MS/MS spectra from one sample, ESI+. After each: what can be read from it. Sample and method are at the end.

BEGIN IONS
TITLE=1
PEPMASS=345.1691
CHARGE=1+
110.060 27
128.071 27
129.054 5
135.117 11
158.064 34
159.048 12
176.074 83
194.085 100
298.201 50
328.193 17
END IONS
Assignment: Low-mass fragments fit 135.117 C10H15+, 129.054 C6H9O3+, 128.071 C6H10NO2+, 110.060 C6H8NO+. Eluted at 779 s.

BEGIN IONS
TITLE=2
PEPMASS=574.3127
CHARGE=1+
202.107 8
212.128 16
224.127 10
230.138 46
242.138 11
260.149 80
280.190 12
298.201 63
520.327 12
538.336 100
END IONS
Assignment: Mass differences fit HCl to 538.336. Eluted at 788 s.

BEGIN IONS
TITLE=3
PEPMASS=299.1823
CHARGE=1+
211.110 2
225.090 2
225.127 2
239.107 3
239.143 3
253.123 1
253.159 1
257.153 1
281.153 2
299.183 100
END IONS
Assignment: Probably not a sample metabolite as such: calcium adduct ion, CaC14H31N2S+. Eluted at 830 s.

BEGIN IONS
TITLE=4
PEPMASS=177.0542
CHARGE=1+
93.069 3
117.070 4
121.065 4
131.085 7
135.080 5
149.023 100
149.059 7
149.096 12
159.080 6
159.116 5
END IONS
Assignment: Tentatively Monoethyl phthalate, CCOC(=O)c1ccccc1C(=O)O (C10H10O4, [M+H-H2O]+). Eluted at 860 s.
Ranked candidates for C10H10O4 [M+H-H2O]+: Monoethyl phthalate, CCOC(=O)c1ccccc1C(=O)O (0.64); something else (0.36)
Assigned peaks: 149.059: C9H9O2+ (CO lost); 149.023: C8H5O3+ (C2H4 lost); 121.065: C8H9O+ (C2O2 lost)

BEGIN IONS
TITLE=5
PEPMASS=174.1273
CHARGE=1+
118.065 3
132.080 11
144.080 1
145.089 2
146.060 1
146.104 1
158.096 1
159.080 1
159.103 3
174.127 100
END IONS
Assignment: Likely 2,2,4-Trimethyl-1,2-dihydroquinoline, CC1=CC(C)(C)Nc2ccccc21 (C12H15N, [M+H]+). Class: Quinolines and derivatives. Eluted at 863 s.
Ranked candidates for C12H15N [M+H]+: 2,2,4-Trimethyl-1,2-dihydroquinoline, CC1=CC(C)(C)Nc2ccccc21 (0.86); something else (0.14)
Assigned peaks: 174.127: C12H16N+ (precursor); 159.103: C11H13N+•; 158.096: C11H12N+ (CH4 lost); 145.089: C10H11N+•; 144.080: C10H10N+ (C2H6 lost); 132.080: C9H10N+ (C3H6 lost); 118.065: C8H8N+ (C4H8 lost)

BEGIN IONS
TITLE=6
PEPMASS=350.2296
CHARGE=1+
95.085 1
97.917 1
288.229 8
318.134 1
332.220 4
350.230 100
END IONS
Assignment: Tentative composition C18H33NNaO4+. Eluted at 874 s.
Assigned peaks: 350.230: C18H33NNaO4+ (precursor); 332.220: C18H31NNaO3+ (H2O lost); 288.229: C17H31NNaO+ (CH2O3 lost); 95.085: C7H11+

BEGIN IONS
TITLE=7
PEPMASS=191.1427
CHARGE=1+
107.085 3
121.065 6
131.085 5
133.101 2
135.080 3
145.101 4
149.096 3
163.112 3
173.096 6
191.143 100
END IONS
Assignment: The ion is C13H19O+. Eluted at 877 s.
Assigned peaks: 191.143: C13H19O+ (precursor); 163.112: C11H15O+ (C2H4 lost); 149.096: C10H13O+ (C3H6 lost); 145.101: C11H13+ (C2H6O lost); 135.080: C9H11O+ (C4H8 lost); 133.101: C10H13+ (C3H6O lost); 131.085: C10H11+ (C3H8O lost); 121.065: C8H9O+ (C5H10 lost); 107.085: C8H11+ (C5H8O lost)

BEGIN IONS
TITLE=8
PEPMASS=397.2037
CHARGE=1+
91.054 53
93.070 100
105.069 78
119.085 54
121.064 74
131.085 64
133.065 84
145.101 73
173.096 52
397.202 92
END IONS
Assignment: Ranked ion formulas (unconfirmed): C21H33O5S+ 0.36. Low-mass fragments fit 145.101 C11H13+, 131.085 C10H11+, 121.064 C8H9O+, 119.085 C9H11+, 105.069 C8H9+, 93.070 C7H9+, 91.054 C7H7+. Eluted at 881 s.

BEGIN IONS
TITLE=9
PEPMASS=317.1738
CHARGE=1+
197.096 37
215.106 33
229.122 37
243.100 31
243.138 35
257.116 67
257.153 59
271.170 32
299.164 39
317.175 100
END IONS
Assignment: The ion is C19H25O4+. Eluted at 888 s.
Assigned peaks: 317.175: C19H25O4+ (precursor); 299.164: C19H23O3+ (H2O lost); 271.170: C18H23O2+ (CH2O2 lost); 257.153: C17H21O2+ (C2H4O2 lost); 243.138: C16H19O2+ (C3H6O2 lost); 229.122: C15H17O2+ (C4H8O2 lost); 215.106: C14H15O2+; 197.096: C14H13O+

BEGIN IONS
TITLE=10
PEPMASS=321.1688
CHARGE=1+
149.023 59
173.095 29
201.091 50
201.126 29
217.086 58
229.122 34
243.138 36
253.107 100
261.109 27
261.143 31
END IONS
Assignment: Tentative composition C18H25O5+. Eluted at 896 s.
Assigned peaks: 253.107: C13H17O5+ (C5H8 lost); 243.138: C16H19O2+ (C2H6O3 lost); 229.122: C15H17O2+ (C3H8O3 lost); 217.086: C13H13O3+; 201.091: C13H13O2+; 173.095: C12H13O+; 149.023: C8H5O3+

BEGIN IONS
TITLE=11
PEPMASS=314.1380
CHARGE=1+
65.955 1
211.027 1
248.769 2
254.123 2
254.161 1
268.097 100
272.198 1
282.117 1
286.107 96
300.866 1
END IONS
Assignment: Likely Coumarin 314, CCOC(=O)c1cc2cc3c4c(c2oc1=O)CCCN4CCC3 (C18H19NO4, [M+H]+). Class: Coumarins and derivatives. Eluted at 959 s.
Ranked candidates for C18H19NO4 [M+H]+: Coumarin 314, CCOC(=O)c1cc2cc3c4c(c2oc1=O)CCCN4CCC3 (0.87); something else (0.13)
Assigned peaks: 286.107: C16H16NO4+ (C2H4 lost); 268.097: C16H14NO3+ (C2H6O lost)

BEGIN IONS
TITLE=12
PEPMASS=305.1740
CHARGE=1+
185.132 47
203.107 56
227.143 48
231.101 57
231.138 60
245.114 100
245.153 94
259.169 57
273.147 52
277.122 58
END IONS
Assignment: The ion is C18H25O4+. Eluted at 985 s.
Assigned peaks: 259.169: C17H23O2+ (CH2O2 lost); 245.153: C16H21O2+ (C2H4O2 lost); 231.138: C15H19O2+ (C3H6O2 lost); 231.101: C14H15O3+ (C4H10O lost); 227.143: C16H19O+ (C2H6O3 lost); 203.107: C13H15O2+; 185.132: C14H17+

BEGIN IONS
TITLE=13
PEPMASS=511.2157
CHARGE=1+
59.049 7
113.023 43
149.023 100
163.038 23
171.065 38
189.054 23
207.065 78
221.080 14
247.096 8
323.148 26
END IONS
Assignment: Ranked ion formulas (unconfirmed): C25H35O11+ 0.27. Low-mass fragments fit 171.065 C8H11O4+, 113.023 C5H5O3+, 59.049 C3H7O+. Eluted at 1014 s.

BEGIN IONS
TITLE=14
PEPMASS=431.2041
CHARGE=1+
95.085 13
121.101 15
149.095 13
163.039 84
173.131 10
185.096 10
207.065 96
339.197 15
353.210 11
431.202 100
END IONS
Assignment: Low-mass fragments fit 149.095 C10H13O+, 121.101 C9H13+, 95.085 C7H11+. Eluted at 1021 s.

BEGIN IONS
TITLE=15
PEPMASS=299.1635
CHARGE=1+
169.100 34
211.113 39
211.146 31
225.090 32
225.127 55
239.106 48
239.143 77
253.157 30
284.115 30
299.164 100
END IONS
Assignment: The ion is C19H23O3+. Eluted at 1040 s.

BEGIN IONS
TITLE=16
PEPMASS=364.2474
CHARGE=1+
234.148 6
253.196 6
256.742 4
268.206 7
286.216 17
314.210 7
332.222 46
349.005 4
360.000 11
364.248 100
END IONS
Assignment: Tentative composition C21H34NO4+. Eluted at 1082 s.
Assigned peaks: 364.248: C21H34NO4+ (precursor); 332.222: C20H30NO3+ (CH4O lost); 286.216: C19H28NO+ (C2H6O3 lost); 268.206: C19H26N+ (C2H8O4 lost); 234.148: C14H20NO2+

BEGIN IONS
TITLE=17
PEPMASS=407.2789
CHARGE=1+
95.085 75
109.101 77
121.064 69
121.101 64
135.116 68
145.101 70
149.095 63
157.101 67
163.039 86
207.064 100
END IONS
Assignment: Ion C24H39O5+, likely [M+H]+ of C24H38O5; structure open. Eluted at 1089 s.
Assigned peaks: 163.039: C9H7O3+; 157.101: C12H13+; 149.095: C10H13O+; 145.101: C11H13+; 135.116: C10H15+; 121.101: C9H13+; 121.064: C8H9O+; 109.101: C8H13+; 95.085: C7H11+

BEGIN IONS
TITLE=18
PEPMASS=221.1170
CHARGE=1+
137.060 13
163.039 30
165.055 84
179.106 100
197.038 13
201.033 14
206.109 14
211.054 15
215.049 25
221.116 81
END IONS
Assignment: Ion C13H17O3+, likely [M+H]+ of C13H16O3; structure open. Eluted at 1119 s.
Assigned peaks: 221.116: C13H17O3+ (precursor); 179.106: C11H15O2+ (C2H2O lost); 165.055: C9H9O3+ (C4H8 lost); 163.039: C9H7O3+ (C4H10 lost); 137.060: C8H9O2+ (C5H8O lost)

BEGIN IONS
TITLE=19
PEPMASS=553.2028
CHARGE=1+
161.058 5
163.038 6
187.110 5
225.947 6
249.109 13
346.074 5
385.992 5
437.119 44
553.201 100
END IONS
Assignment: Tentative composition C28H34NaO10+. Eluted at 1121 s.
Assigned peaks: 553.201: C28H34NaO10+ (precursor); 437.119: C22H22NaO8+; 249.109: C12H18NaO4+; 163.038: C9H7O3+

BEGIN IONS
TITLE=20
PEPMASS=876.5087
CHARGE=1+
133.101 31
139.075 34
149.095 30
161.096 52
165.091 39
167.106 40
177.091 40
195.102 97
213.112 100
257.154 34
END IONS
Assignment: Likely pectenotoxin 2, CC1=CC(C)CC2(C)CCC(O2)C23CCC(C)(CC(O2)C2OC(C)(CC2=O)C(O)C2CCC4(CCCC(O4)C(C)C(=O)OC4CC(C5(O)OCCC(C)C5O)OC4C=C1)O2)O3 or a close isomer (C47H70O14, [M+NH4]+). Eluted at 1121 s.
Ranked candidates for C47H70O14 [M+NH4]+: pectenotoxin 2, CC1=CC(C)CC2(C)CCC(O2)C23CCC(C)(CC(O2)C2OC(C)(CC2=O)C(O)C2CCC4(CCCC(O4)C(C)C(=O)OC4CC(C5(O)OCCC(C)C5O)OC4C=C1)O2)O3 (0.34); CC1=CC(C)CC2(C)CCC(O2)C23CCC(C)(CC(O2)C2OC(C)(CC2=O)C2OC4(CCCC(O4)C(C)C(=O)OC4CC(C5(O)OCCC(C)C5O)OC4C=C1)CCC2O)O3 (0.06); something else (0.60)
Assigned peaks: 257.154: C17H21O2+; 213.112: C11H17O4+; 195.102: C11H15O3+; 177.091: C11H13O2+; 167.106: C10H15O2+; 165.091: C10H13O2+; 161.096: C11H13O+; 149.095: C10H13O+; 139.075: C8H11O2+; 133.101: C10H13+

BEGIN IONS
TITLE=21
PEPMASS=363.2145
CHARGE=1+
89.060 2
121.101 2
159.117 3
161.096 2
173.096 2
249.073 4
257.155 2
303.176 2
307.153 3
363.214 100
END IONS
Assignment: Tentative composition C19H32NaO5+. Another ion of the same compound would help confirm this. Eluted at 1159 s.
Assigned peaks: 363.214: C19H32NaO5+ (precursor); 249.073: C11H14NaO5+; 173.096: C12H13O+; 161.096: C11H13O+; 159.117: C12H15+; 121.101: C9H13+

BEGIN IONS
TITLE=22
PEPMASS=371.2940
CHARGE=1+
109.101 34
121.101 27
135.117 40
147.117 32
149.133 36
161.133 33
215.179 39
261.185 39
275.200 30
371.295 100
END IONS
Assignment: Likely Methyl Deoxycholate, COC(=O)CCC(C)C1CCC2C3CCC4CC(O)CCC4(C)C3CC(O)C12C or a close isomer (C25H42O4, [M+H-2H2O]+). Class: Steroids and steroid derivatives. Eluted at 1161 s.
Ranked candidates: Methyl Deoxycholate, COC(=O)CCC(C)C1CCC2C3CCC4CC(O)CCC4(C)C3CC(O)C12C as [M+H-2H2O]+ (0.48); COC(=O)CCC(C)C1CCC2C3C(O)CC4CC(O)CCC4(C)C3CCC12C as [M+H-2H2O]+ (0.06); COC(=O)CCC(C)C1CCC2C3CCC4C=CCCC4(C)C3CC(O)C12C as [M+H-H2O]+ (0.05); COC(=O)CCC(C)C1CCC2C3CCC4CC(O)CCC4(C)C3C(O)CC12C as [M+H-2H2O]+ (0.05); CC(CCC(=O)O)C1(C)CCC2C3C(O)CC4CC(O)CCC4(C)C3CCC21C as [M+H-2H2O]+ (0.03); something else (0.33)
Assigned peaks: 371.295: C25H39O2+ (precursor); 275.200: C18H27O2+ (C7H12 lost); 261.185: C17H25O2+; 215.179: C16H23+; 161.133: C12H17+; 149.133: C11H17+; 147.117: C11H15+; 135.117: C10H15+; 121.101: C9H13+; 109.101: C8H13+

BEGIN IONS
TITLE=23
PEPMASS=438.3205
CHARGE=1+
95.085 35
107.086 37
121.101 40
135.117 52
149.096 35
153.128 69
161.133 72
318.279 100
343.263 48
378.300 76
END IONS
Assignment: Ion C25H44NO5+, likely [M+H]+ of C25H43NO5; structure open. Eluted at 1184 s.
Assigned peaks: 378.300: C23H40NO3+ (C2H4O2 lost); 343.263: C23H35O2+ (C2H9NO3 lost); 318.279: C21H36NO+; 161.133: C12H17+; 153.128: C10H17O+; 149.096: C10H13O+; 135.117: C10H15+; 121.101: C9H13+; 107.086: C8H11+; 95.085: C7H11+

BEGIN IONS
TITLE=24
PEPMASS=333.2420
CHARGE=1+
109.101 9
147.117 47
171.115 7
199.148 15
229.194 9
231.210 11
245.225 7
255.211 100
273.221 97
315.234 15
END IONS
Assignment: Ion C21H33O3+, likely [M+H]+ of C21H32O3; structure open. Class: Prenol lipids. Eluted at 1195 s.
Assigned peaks: 273.221: C19H29O+ (C2H4O2 lost); 255.211: C19H27+ (C2H6O3 lost); 231.210: C17H27+; 229.194: C17H25+; 199.148: C15H19+; 147.117: C11H15+; 109.101: C8H13+

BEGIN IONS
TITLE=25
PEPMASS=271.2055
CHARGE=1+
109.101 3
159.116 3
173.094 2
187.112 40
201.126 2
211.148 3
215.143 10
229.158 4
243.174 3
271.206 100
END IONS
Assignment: The ion is C19H27O+. This scan alone may not settle the call. Eluted at 1200 s.
Assigned peaks: 271.206: C19H27O+ (precursor); 243.174: C17H23O+ (C2H4 lost); 229.158: C16H21O+ (C3H6 lost); 215.143: C15H19O+ (C4H8 lost); 211.148: C16H19+ (C3H8O lost); 187.112: C13H15O+ (C6H12 lost); 159.116: C12H15+; 109.101: C8H13+

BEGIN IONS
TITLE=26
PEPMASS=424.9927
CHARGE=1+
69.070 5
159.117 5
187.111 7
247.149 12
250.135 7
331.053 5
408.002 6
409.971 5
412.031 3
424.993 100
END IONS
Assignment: Low-mass fragments fit 159.117 C12H15+, 69.070 C5H9+. Eluted at 1232 s.

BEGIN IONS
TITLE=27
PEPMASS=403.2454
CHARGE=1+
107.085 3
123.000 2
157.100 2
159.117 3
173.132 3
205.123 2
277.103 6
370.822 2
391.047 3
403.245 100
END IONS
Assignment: Tentative composition C22H36NaO5+. This scan alone may not settle the call. Eluted at 1236 s.

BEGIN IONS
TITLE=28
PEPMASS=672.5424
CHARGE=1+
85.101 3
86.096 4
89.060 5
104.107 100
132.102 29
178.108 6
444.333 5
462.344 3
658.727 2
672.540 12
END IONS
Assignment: Ion C38H74NO8+, likely [M+H]+ of C38H73NO8; structure open. Class: Glycerolipids. Eluted at 1242 s.
Assigned peaks: 672.540: C38H74NO8+ (precursor); 178.108: C7H16NO4+; 132.102: C6H14NO2+; 104.107: C5H14NO+; 86.096: C5H12N+

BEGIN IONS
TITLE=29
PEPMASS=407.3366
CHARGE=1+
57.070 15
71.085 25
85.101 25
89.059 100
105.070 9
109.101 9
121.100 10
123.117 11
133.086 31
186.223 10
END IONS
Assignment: Likely Laureth-5, CCCCCCCCCCCCOCCOCCOCCOCCOCCO or a close isomer (C22H46O6, [M+H]+). Class: Organooxygen compounds. Eluted at 1246 s.
Ranked candidates for C22H46O6 [M+H]+: Laureth-5, CCCCCCCCCCCCOCCOCCOCCOCCOCCO (0.84); something else (0.16)
Assigned peaks: 123.117: C9H15+; 121.100: C9H13+; 109.101: C8H13+; 105.070: C8H9+; 85.101: C6H13+; 71.085: C5H11+; 57.070: C4H9+

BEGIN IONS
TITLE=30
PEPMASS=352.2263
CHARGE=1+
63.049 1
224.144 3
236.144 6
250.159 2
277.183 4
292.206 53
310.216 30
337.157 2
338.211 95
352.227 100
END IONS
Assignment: Ion C23H30NO2+, likely [M+H]+ of C23H29NO2; structure open. Eluted at 1250 s.
Assigned peaks: 352.227: C23H30NO2+ (precursor); 338.211: C22H28NO2+ (CH2 lost); 310.216: C21H28NO+ (C2H2O lost); 292.206: C21H26N+ (C2H4O2 lost); 236.144: C17H18N+

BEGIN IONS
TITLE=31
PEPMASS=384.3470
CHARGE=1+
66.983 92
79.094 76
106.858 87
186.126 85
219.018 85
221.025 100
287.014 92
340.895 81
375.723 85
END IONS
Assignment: The ion is C23H46NO3+. This scan alone may not settle the call. Eluted at 1279 s.

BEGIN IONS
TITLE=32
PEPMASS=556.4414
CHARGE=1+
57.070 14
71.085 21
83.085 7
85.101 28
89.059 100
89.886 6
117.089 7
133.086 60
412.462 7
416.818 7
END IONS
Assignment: [M+NH4]+ of C28H58O9; a weak lead is Octaethylene glycol monododecyl ether, CCCCCCCCCCCCOCCOCCOCCOCCOCCOCCOCCOCCO or something close to it. Class: Organooxygen compounds. Eluted at 1302 s.
Ranked candidates for C28H58O9 [M+NH4]+: Octaethylene glycol monododecyl ether, CCCCCCCCCCCCOCCOCCOCCOCCOCCOCCOCCOCCO (0.42); something else (0.58)
Assigned peaks: 133.086: C6H13O3+; 89.059: C4H9O2+; 85.101: C6H13+; 83.085: C6H11+; 71.085: C5H11+; 57.070: C4H9+

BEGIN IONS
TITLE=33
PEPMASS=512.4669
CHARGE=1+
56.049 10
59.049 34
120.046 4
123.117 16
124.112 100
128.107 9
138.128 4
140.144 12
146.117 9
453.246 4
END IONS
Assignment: Tentative composition C31H62NO4+. Eluted at 1350 s.
Assigned peaks: 146.117: C7H16NO2+; 140.144: C9H18N+; 138.128: C9H16N+; 128.107: C7H14NO+; 124.112: C8H14N+; 123.117: C9H15+; 59.049: C3H7O+; 56.049: C3H6N+

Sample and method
Source given for the study: environmental samples
Mass spectrometer: Q Exactive
Preparation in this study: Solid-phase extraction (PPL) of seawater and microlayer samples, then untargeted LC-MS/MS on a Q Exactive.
Extract: solid-phase extraction (PPL)
Material: dissolved organic matter
Setting: seaspray mesocosm
Title: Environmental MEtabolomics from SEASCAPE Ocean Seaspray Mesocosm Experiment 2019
